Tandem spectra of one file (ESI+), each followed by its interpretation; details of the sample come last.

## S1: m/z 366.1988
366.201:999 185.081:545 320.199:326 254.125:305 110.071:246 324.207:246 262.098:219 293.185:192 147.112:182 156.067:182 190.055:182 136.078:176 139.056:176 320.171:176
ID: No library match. Formula: undetermined. Retention 2.2 min.

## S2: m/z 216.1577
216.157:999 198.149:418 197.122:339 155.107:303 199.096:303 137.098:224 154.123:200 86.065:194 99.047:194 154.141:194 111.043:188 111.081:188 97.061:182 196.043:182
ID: Tentative composition C11H22NO3+. Retention 2.3 min.

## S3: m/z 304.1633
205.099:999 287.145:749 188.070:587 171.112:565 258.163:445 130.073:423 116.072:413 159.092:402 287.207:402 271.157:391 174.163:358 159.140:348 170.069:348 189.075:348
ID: Tentatively Val-trp, CC(C)C(N)C(=O)NC(Cc1c[nH]c2ccccc12)C(=O)O or a related isomer (C16H21N3O3, [M+H]+). This scan alone may not settle the call. Retention 2.3 min.
Peak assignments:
- 116.072 = C5H10NO2+
- 159.092 = C10H11N2+
- 171.112 = C8H15N2O2+
- 188.070 = C11H10NO2+
- 205.099 = C11H13N2O2+ loss of C5H9NO
Possible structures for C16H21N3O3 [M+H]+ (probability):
- Val-trp, CC(C)C(N)C(=O)NC(Cc1c[nH]c2ccccc12)C(=O)O, p=0.27
- 2-(2-aminopentanoylamino)-3-(1H-indol-3-yl)propanoic acid, CCCC(N)C(=O)NC(Cc1c[nH]c2ccccc12)C(=O)O, p=0.06
- something else, p=0.67

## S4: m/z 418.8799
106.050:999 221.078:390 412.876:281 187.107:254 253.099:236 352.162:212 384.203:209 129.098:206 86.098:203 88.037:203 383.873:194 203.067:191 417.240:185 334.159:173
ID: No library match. Formula: undetermined. Low-mass fragments fit 88.037 C3H6NO2+, 86.098 C5H12N+. Retention 2.5 min.

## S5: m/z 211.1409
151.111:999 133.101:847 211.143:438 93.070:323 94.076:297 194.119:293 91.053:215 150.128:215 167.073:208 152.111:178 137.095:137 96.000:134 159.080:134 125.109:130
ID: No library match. Formula: undetermined. Retention 2.6 min.

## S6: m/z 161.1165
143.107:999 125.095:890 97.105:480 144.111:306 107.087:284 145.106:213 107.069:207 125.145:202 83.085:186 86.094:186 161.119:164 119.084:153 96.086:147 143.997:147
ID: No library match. Formula: undetermined. Mass differences fit H2O to 143.107, 2 H2O to 125.095. Low-mass fragments fit 107.069 C4H11O3+, 83.085 C6H11+. Retention 2.7 min.

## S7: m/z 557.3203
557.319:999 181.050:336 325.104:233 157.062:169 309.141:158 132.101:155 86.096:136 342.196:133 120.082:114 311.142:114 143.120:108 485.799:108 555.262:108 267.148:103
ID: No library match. Formula: undetermined. Low-mass fragments fit 143.120 C7H15N2O+, 86.096 C5H12N+. Retention 2.8 min.

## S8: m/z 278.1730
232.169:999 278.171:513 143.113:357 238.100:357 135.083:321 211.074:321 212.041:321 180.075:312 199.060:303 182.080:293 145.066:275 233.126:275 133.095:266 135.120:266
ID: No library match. Formula: undetermined. Mass differences fit CH2O2 to 232.169. Retention 3.4 min.

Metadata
Organism: Homo sapiens
Instrument: maXis
This injection: time: Week 3; material: skin swab, chest; method: reverse phase C18, positive ESI, Maxis Impact II; clinical group: healthy
Title: Lululemon clothes study
Accession: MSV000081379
